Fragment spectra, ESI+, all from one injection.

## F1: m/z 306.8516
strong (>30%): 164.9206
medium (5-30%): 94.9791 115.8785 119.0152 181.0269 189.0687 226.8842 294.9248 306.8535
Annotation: Likely inorganic or metal-containing ion. Confidence 0.80. RT 157 s.

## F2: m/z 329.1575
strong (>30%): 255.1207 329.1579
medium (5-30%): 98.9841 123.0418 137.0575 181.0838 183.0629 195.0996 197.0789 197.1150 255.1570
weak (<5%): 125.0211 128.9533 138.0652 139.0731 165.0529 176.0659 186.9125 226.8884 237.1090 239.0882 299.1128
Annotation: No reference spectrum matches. Candidate ion formulas, none certain: C14H26NaO7+ (86% of fragment height). Precursor loses C2H2O3 to 255.1570, C5H8O4 to 197.1150. RT 202 s.

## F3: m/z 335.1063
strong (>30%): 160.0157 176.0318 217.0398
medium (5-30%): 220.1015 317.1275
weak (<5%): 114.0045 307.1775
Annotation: [M+H]+ of C16H18N2O4S; probably Penicillin G, CC1(C)SC2C(NC(=O)Cc3ccccc3)C(=O)N2C1C(=O)O or a near isomer. Likely class: Peptidomimetics. This scan alone may not settle the call. Confidence 0.86. RT 166 s.
Possible structures for C16H18N2O4S [M+H]+ (probability): Penicillin G, CC1(C)SC2C(NC(=O)Cc3ccccc3)C(=O)N2C1C(=O)O, p=0.86; other, p=0.14

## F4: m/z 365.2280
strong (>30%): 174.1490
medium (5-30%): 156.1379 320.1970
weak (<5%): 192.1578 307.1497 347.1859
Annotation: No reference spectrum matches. Candidate ion formulas, none certain: C16H33N2O7+ (66% of fragment height). Fragments with one fitting formula: 174.1490 C9H20NO2+. RT 250 s.

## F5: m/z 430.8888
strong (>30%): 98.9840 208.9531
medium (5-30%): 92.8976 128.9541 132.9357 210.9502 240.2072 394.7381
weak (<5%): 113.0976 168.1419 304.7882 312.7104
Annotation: Likely inorganic or metal-containing ion. Confidence 0.80. RT 139 s.

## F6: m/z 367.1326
strong (>30%): 160.0429 [C6H10NO2S+ from *C1NC(C(=O)O)C(C)(C)S1] 217.0645
medium (5-30%): 114.0373 [C5H8NS+] 116.0707 [C5H10NO2+] 176.0709 [C10H10NO2+] 200.0381 [C8H10NO3S+] 203.0819 [C11H11N2O2+] 208.0971 [C11H14NO3+ from *C(NC(=O)Cc1ccccc1)C(=O)OC] 220.0430 [C11H10NO2S+] 234.0587 [C12H12NO2S+] 317.0954 [C16H17N2O3S+ (loss of CH6O2)] 335.1063 [C16H19N2O4S+ (loss of CH4O)]
weak (<5%): 91.0540 172.0428 232.0640 [C9H14NO4S+ from *C(C(=O)OC)C1NC(C(=O)O)C(C)(C)S1] 367.1351 [C17H23N2O5S+ precursor]
Annotation: Likely COC(=O)C(NC(=O)Cc1ccccc1)C1NC(C(=O)O)C(C)(C)S1 (C17H22N2O5S, [M+H]+). Likely class: Carboxylic acids and derivatives. Confidence 0.72. RT 230 s.
Possible structures for C17H22N2O5S [M+H]+ (probability): COC(=O)C(NC(=O)Cc1ccccc1)C1NC(C(=O)O)C(C)(C)S1, p=0.72; other, p=0.28

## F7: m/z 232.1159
strong (>30%): 232.1158 [C8H19NNaO5+ precursor]
medium (5-30%): 173.0810 [C8H13O4+ (loss of H6NNaO)]
weak (<5%): 144.1017 [C7H14NO2+ (loss of CH5NaO3)]
Annotation: Tentatively bis-tris, OCCN(CCO)C(CO)(CO)CO (C8H19NO5, [M+Na]+). Likely class: Organonitrogen compounds. This ion alone may not settle the call. Confidence 0.59. RT 201 s.

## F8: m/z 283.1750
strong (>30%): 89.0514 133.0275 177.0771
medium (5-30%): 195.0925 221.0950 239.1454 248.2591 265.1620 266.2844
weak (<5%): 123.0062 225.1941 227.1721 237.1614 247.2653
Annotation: Tentative composition C12H27O7+. This scan alone may not settle the call. Much of the strong signal is not assigned to this ion. RT 191 s.

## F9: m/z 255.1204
strong (>30%): 123.0417 [C5H8NaO2+] 181.0838 [C8H14NaO3+ (loss of C3H6O2)] 255.1205 [C11H20NaO5+ precursor]
medium (5-30%): 123.1169 [C9H15+] 138.0650 140.1437 195.1382 197.1153 [C9H18NaO3+ (loss of C2H2O2)]
weak (<5%): 109.1010 137.0571 137.0964 140.1075 166.0871 197.0786 209.1537 219.1391 223.0950 223.1518 237.1143 237.1463
Annotation: Tentative composition C11H20NaO5+. Confidence 0.65. RT 244 s.

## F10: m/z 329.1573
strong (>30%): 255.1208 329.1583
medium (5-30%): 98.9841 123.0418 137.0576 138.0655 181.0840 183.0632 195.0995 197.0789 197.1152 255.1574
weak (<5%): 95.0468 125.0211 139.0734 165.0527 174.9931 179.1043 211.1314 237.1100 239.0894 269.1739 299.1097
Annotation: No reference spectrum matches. Candidate ion formulas, none certain: C14H26NaO7+ (97% of fragment height). Precursor loses C2H2O3 to 255.1574, C5H8O4 to 197.1152. RT 264 s.

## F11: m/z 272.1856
strong (>30%): 90.0549 [C3H8NO2+] 111.0442 [C6H7O2+] 167.1070 [C10H15O2+] 255.1755
medium (5-30%): 95.0854 [C7H11+] 109.1016 [C8H13+] 113.0595 [C6H9O2+] 123.1169 [C9H15+] 145.1019 [C11H13+] 157.1018 [C12H13+] 171.1168 [C13H15+] 195.1400 209.1174 [C12H17O3+ (loss of C2H9NO)] 213.1647 217.8265 227.1810 237.1128 237.1639 242.0240
Annotation: Tentative composition C14H26NO4+. This scan alone may not settle the call. Confidence 0.83. RT 190 s.

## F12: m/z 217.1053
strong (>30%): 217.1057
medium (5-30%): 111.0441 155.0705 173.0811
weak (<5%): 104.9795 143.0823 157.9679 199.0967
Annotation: Tentative composition C9H14N4NaO+. This scan alone may not settle the call. RT 215 s.

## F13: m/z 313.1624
strong (>30%): 181.0838 [C8H14NaO3+] 313.1622 [C14H26NaO6+ precursor]
medium (5-30%): 123.0416 [C5H8NaO2+] 138.0654 183.0630 [C7H12NaO4+] 195.0995 [C9H16NaO3+] 255.1208 [C11H20NaO5+ (loss of C3H6O)]
weak (<5%): 137.0575 140.1438 239.1259 [C11H20NaO4+ (loss of C3H6O2)] 271.1667 283.1149
Annotation: Ion C14H26NaO6+, likely [M+Na]+ of C14H26O6; structure open. Confidence 0.88. RT 246 s.

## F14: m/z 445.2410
strong (>30%): 181.0837 [C8H14NaO3+] 195.0995 [C9H16NaO3+] 253.1412 [C12H22NaO4+] 313.1622 [C14H26NaO6+] 371.2057 445.2407 [C20H38NaO9+ precursor]
medium (5-30%): 123.0419 [C5H8NaO2+] 137.0574 [C6H10NaO2+] 139.0731 [C6H12NaO2+] 183.0627 [C7H12NaO4+] 197.1152 [C9H18NaO3+] 237.1466 [C12H22NaO3+] 239.1258 [C11H20NaO4+] 255.1203 [C11H20NaO5+] 255.1572 [C12H24NaO4+] 297.1674 [C14H26NaO5+] 311.1831 [C15H28NaO5+] 313.1986 [C15H30NaO5+] 385.2561
weak (<5%): 138.0654 140.0805 149.0465 197.0789 [C8H14NaO4+] 235.1278 237.1095 [C11H18NaO4+] 309.1670 [C15H26NaO5+] 327.2127 341.0184
Annotation: Tentative composition C20H38NaO9+. Confidence 0.69. RT 242 s.

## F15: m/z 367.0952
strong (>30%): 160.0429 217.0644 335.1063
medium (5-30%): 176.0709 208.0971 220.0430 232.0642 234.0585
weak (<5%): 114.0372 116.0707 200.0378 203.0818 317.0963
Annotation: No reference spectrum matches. Candidate ion formulas, none certain: C16H19N2O6S+ (98% of fragment height). If right, neutral C16H18N2O6S, [M+H]+. If C16H19N2O6S+: peaks explained: 234.0585 C12H12NO2S+, 232.0642 C9H14NO4S+, 220.0430 C11H10NO2S+, 217.0644 C8H13N2O3S+, 208.0971 C11H14NO3+, 200.0378 C8H10NO3S+, 176.0709 C10H10NO2+, 160.0429 C6H10NO2S+. RT 158 s.

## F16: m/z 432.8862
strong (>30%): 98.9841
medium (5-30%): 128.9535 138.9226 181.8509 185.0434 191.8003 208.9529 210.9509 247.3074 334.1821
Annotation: Likely inorganic or metal-containing ion. Confidence 0.80. RT 149 s.

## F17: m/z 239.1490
strong (>30%): 133.0862 [C6H13O3+]
medium (5-30%): 151.0968 [C6H15O4+ (loss of C4H8O2)] 177.1124 [C8H17O4+ (loss of C2H6O2)] 195.1231 [C8H19O5+ (loss of C2H4O)] 239.1497 [C10H23O6+ precursor]
Annotation: Tentatively pentaethylene glycol, OCCOCCOCCOCCOCCO (C10H22O6, [M+H]+). Likely class: Organooxygen compounds. Confidence 0.68. RT 180 s.
Possible structures for C10H22O6 [M+H]+ (probability): pentaethylene glycol, OCCOCCOCCOCCOCCO, p=0.68; other, p=0.32

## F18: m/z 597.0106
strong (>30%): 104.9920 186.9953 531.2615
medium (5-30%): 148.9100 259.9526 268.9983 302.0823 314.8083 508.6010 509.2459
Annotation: Likely salt cluster ion: C14H21O14Na8+. Confidence 0.92. RT 200 s.

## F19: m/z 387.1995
strong (>30%): 128.9537 181.0838 [C8H14NaO3+] 195.0995 [C9H16NaO3+] 313.1623 [C14H26NaO6+ (loss of C3H6O2)] 387.2006 [C17H32NaO8+ precursor]
medium (5-30%): 123.0420 [C5H8NaO2+] 137.0572 [C6H10NaO2+] 183.0632 [C7H12NaO4+] 187.1447 197.1149 [C9H18NaO3+] 234.9182 239.1245 253.1414 [C12H22NaO4+] 255.1203 [C11H20NaO5+] 255.1568 [C12H24NaO4+] 313.1995 [C15H30NaO5+ (loss of C2H2O3)] 327.2139
weak (<5%): 122.8833 138.0653 139.0735 [C6H12NaO2+] 146.8499 152.0824 197.0799 237.1078 245.1832 248.0293 315.7979 341.3777
Annotation: Ion C17H32NaO8+, likely [M+Na]+ of C17H32O8; structure open. This scan alone may not settle the call. Confidence 0.78. RT 203 s.

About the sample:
Organism: Homo sapiens
Mass spectrometer: LTQ Orbitrap Velos
Study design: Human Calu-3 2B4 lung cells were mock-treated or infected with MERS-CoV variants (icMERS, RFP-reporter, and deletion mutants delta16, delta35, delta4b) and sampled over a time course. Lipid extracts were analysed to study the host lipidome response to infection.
Sample metadata: treatment: mock infection; method: lipidomics, positive mode; material: Calu-3 2B4 cells; time: 18 hours
Dataset: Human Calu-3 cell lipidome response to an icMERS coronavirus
